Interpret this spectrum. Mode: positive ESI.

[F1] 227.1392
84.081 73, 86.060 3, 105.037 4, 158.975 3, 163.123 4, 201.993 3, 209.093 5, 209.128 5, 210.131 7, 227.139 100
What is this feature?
Likely formula C11H18N2O3 ([M+H]+, ion C11H19N2O3+). Confidence 0.79. tR 45 s.
Fragment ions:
  84.081: C5H10N+
  163.123: C10H15N2+ (CH2O2 + H2O lost)
  209.128: C11H17N2O2+ (H2O lost)
  227.139: C11H19N2O3+ precursor

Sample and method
Sample origin: Fusarium culmorum
Mass spectrometer: Q-Exactive
Preparation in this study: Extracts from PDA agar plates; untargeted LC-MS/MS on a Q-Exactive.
Medium: PDA agar
Treatment: monoculture
Project: Fusarium - Serratia Interaction
Keywords: Fusarium, Serratia, Microbial Interaction, Non-targted Metabolomics
MassIVE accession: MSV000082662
